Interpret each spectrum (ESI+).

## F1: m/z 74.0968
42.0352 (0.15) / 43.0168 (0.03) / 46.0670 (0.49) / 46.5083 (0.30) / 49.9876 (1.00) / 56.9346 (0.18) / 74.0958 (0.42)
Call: Ion formula probably C4H12N+. This spectrum alone may not be enough to confirm it. Some main peaks are unassigned, so the spectrum may be mixed.

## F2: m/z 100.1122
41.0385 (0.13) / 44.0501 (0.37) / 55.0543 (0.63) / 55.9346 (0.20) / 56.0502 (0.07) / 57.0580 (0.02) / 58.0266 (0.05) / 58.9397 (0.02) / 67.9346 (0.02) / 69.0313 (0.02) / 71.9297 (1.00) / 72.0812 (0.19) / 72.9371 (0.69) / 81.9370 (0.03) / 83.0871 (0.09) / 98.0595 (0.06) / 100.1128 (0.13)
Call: Likely formula C6H13N ([M+H]+, ion C6H14N+). Some main peaks are unassigned, so the spectrum may be mixed.

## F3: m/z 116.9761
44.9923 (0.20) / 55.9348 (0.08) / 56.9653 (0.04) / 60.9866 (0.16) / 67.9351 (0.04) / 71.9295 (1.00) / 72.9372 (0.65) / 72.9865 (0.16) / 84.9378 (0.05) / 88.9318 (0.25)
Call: Reads as inorganic or metal-containing ion. Confidence 0.80.

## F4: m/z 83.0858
41.0394 (0.53) <C3H5+ loss of C3H6> / 42.0333 (0.03) / 43.0544 (0.18) <C3H7+ loss of C3H4> / 53.9393 (0.40) / 54.9470 (0.30) / 55.0545 (1.00) <C4H7+ loss of C2H4> / 56.0505 (0.10) / 68.9505 (0.17)
Call: Ion formula probably C6H11+. This spectrum alone may not be enough to confirm it. Confidence 0.73.

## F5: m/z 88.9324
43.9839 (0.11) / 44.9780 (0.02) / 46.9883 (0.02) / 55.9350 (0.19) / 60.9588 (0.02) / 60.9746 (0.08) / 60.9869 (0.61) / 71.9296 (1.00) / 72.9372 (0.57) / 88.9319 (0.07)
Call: Reads as inorganic or metal-containing ion. Confidence 0.80.

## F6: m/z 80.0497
44.9721 (0.01) / 51.9862 (0.12) / 53.0388 (0.25) <C4H5+ loss of HCN> / 61.9744 (0.01) / 78.0395 (0.02) / 80.0497 (1.00) <precursor>
Call: Ion formula probably C5H6N+. This spectrum alone may not be enough to confirm it. Confidence 0.84.

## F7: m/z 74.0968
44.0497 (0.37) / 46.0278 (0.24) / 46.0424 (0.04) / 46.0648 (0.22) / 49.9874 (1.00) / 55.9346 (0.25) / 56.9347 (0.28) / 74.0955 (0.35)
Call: The ion is C4H12N+. Possibly formed in the source. Some main peaks are unassigned, so the spectrum may be mixed.

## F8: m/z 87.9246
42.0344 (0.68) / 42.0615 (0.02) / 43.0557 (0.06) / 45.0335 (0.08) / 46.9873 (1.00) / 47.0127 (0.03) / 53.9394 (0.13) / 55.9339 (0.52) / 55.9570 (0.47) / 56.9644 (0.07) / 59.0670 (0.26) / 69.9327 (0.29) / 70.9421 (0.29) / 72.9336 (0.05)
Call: Reads as inorganic or metal-containing ion. Confidence 0.80.

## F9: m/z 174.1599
57.0332 (0.17) <C3H5O+> / 58.0652 (0.25) <C3H8N+> / 68.9761 (0.20) / 70.9801 (0.04) / 84.0798 (0.02) / 86.0959 (0.33) <C5H12N+ loss of C3H8N2O> / 91.0524 (0.07) / 92.9019 (0.11) / 97.9354 (0.04) / 98.9812 (0.08) / 106.0192 (0.03) / 112.8950 (0.13) / 129.1024 (1.00) <C6H13N2O+ loss of C2H7N> / 133.9308 (0.04) / 145.8918 (0.15) / 155.8595 (0.07)
Call: Ion formula probably C8H20N3O+. This spectrum alone may not be enough to confirm it. Confidence 0.84.
Possible structures for C8H19N3O [M+H]+ (probability): 14% 1-[3-(dimethylamino)propyl]-3-ethylurea, CCNC(=O)NCCCN(C)C; 86% other

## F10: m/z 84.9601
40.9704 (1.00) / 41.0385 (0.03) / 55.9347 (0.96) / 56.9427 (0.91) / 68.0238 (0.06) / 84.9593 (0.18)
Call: Reads as inorganic or metal-containing ion. Confidence 0.80.

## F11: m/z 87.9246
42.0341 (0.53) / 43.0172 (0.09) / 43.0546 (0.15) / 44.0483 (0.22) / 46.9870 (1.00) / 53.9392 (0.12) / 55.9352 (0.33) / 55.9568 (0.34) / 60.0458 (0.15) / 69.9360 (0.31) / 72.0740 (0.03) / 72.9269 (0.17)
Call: Reads as inorganic or metal-containing ion. Confidence 0.80.

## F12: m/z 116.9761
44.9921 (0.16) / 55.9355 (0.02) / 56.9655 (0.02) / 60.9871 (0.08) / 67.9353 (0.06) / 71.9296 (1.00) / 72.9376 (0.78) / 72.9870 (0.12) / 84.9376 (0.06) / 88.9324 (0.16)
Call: Reads as inorganic or metal-containing ion. Confidence 0.80.

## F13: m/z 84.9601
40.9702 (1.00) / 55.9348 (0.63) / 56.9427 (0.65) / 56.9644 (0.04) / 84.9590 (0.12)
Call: Reads as inorganic or metal-containing ion. Confidence 0.80.

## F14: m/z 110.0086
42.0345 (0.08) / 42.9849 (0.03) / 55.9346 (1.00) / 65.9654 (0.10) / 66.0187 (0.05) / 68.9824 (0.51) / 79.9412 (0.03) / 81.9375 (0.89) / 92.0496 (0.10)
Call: Reads as inorganic or metal-containing ion. Confidence 0.80.

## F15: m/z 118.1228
42.0343 (0.04) <C2H4N+ loss of C4H12O> / 44.0501 (1.00) <C2H6N+ loss of C4H10O> / 45.0341 (0.37) <C2H5O+ loss of C4H11N> / 46.0660 (0.09) <C2H8N+ loss of C4H8O> / 58.0656 (0.86) <C3H8N+ loss of C3H8O> / 59.0734 (0.64) / 67.9354 (0.06) / 71.9291 (0.11) / 72.0811 (0.54) <C4H10N+ loss of C2H6O> / 72.9369 (0.28) / 74.0966 (0.22) <C4H12N+ loss of C2H4O> / 89.9388 (0.03) / 90.0903 (0.04) / 100.1117 (0.36) <C6H14N+ loss of H2O> / 118.1225 (0.10) <precursor>
Call: Likely N,N-Diethylethanolamine, CCN(CC)CCO (C6H15NO, [M+H]+). Likely class: Organonitrogen compounds. Confidence 0.79.
Possible structures for C6H15NO [M+H]+ (probability): 79% N,N-Diethylethanolamine, CCN(CC)CCO; 21% other

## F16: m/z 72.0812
42.0327 (0.02) / 43.0549 (0.05) <C3H7+ loss of CH3N> / 44.0501 (1.00) <C2H6N+ loss of C2H4> / 55.9347 (0.30) / 56.0492 (0.11) <C3H6N+ loss of CH4> / 57.0581 (0.07) / 72.0799 (0.04) <precursor>
Call: Ion formula probably C4H10N+. Confidence 0.59.

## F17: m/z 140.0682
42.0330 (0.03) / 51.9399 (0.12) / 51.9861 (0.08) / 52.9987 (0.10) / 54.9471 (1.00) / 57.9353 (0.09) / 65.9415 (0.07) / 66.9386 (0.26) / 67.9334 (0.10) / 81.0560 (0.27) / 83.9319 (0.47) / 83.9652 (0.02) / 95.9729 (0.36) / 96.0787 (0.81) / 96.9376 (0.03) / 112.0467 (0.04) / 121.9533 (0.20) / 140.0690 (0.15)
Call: Ion formula probably C5H11NNaO2+. This spectrum alone may not be enough to confirm it. Some main peaks are unassigned, so the spectrum may be mixed.

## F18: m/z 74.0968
46.0654 (1.00) <C2H8N+ loss of C2H4> / 46.0968 (0.03) / 49.9863 (0.19) / 56.9337 (0.43) / 74.0966 (0.93) <precursor>
Call: Ion formula probably C4H12N+. Possibly formed in the source. Confidence 0.50.

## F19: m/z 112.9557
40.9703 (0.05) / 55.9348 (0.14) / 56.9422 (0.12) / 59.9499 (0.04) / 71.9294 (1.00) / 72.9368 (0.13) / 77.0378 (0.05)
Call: Reads as inorganic or metal-containing ion. Confidence 0.80.

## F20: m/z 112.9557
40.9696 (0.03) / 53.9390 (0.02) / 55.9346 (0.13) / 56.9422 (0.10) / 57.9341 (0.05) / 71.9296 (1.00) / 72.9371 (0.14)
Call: Reads as inorganic or metal-containing ion. Confidence 0.80.

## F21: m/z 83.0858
41.0391 (0.51) <C3H5+ loss of C3H6> / 53.0381 (0.07) <C4H5+ loss of C2H6> / 53.9393 (0.33) / 54.9468 (0.17) / 55.0178 (0.08) / 55.0551 (1.00) <C4H7+ loss of C2H4> / 55.9340 (0.16) / 65.9820 (0.04)
Call: Ion formula probably C6H11+. This spectrum alone may not be enough to confirm it. Confidence 0.77.

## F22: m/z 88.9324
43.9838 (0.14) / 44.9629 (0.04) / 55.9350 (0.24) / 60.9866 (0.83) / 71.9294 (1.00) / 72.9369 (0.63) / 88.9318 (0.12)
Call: Reads as inorganic or metal-containing ion. Confidence 0.80.

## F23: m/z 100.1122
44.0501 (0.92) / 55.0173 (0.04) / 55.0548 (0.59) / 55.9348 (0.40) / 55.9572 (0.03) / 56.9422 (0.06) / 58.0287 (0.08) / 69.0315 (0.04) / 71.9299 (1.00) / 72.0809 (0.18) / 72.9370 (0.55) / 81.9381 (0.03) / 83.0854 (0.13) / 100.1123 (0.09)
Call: Likely formula C6H13N ([M+H]+, ion C6H14N+).

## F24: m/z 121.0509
52.0186 (0.03) <C3H2N+ loss of C2H3N3> / 60.9868 (0.16) / 67.0295 (0.21) <C3H3N2+ loss of C2H2N2> / 79.9422 (0.03) / 94.0399 (0.55) <C4H4N3+ loss of HCN> / 121.0510 (1.00) <precursor>
Call: Likely Purine, c1ncc2nc[nH]c2n1 (C5H4N4, [M+H]+). Likely class: Diazines. Confidence 0.80.
Possible structures for C5H4N4 [M+H]+ (probability): 80% Purine, c1ncc2nc[nH]c2n1; 4% 4-aminopyrimidine-5-carbonitrile, N#Cc1cncnc1N; 3% 1H-pyrrolo[2,3-d]imidazol-5-imine, N=C1C=c2[nH]cnc2=N1; 13% other

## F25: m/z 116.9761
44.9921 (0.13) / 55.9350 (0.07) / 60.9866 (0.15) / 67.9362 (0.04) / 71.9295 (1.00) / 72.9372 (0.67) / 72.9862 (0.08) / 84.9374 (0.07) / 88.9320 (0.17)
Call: Reads as inorganic or metal-containing ion. Confidence 0.80.

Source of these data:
Sample origin: Homo sapiens
Mass spectrometer: 6545 Q-TOF LC/MS
Sample: dose: 05 uL injection
Title: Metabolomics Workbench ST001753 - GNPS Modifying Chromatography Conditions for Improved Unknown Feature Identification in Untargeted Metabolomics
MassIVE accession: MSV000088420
